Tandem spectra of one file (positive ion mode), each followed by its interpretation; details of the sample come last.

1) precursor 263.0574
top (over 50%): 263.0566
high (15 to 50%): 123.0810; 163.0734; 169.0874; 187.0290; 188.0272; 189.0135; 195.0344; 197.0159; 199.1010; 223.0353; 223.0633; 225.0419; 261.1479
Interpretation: Fragments with one fitting formula: 123.0810 C8H11O+. Formula: undetermined. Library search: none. Elutes at 0.8 min.

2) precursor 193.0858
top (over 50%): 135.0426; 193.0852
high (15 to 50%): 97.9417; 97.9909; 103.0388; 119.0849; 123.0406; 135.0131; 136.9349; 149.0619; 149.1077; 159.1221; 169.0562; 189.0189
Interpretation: Precursor loses C2H2O3 to 119.0849. Formula: undetermined. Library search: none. Elutes at 0.8 min.

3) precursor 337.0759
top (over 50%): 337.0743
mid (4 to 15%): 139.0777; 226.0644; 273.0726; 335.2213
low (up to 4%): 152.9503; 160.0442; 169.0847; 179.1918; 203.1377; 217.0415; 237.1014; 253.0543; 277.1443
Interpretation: Formula: undetermined. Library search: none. Elutes at 1.2 min.

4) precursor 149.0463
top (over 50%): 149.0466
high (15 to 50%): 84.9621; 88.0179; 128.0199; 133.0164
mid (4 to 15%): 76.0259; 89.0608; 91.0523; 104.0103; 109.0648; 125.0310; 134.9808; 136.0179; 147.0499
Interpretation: Fragments with one fitting formula: 89.0608 C4H9O2+. Formula: undetermined. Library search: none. Elutes at 1.2 min.

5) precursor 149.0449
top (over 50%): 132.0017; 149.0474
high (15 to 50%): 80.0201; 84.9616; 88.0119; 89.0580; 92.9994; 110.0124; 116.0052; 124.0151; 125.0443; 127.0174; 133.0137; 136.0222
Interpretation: Formula: undetermined. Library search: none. Elutes at 1.9 min.

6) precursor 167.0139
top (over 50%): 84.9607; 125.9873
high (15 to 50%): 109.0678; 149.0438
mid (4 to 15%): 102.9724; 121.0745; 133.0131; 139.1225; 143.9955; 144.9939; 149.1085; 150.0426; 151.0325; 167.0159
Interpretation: Probably not a sample metabolite as such: calcium adduct ion, CaC5H7N2O2+. Elutes at 2.2 min.

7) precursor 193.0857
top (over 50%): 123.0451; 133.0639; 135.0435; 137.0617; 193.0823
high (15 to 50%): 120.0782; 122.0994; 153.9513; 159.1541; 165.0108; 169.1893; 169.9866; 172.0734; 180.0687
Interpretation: Precursor loses C2H4O2 to 133.0639. Fragments with one fitting formula: 123.0451 C7H7O2+. Formula: undetermined. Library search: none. Elutes at 2.3 min.

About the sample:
Instrument: maXis
Run type: blank
Method: maXis
Data set: UCSF E lenta cultures of 30 isolates
Keywords: culture
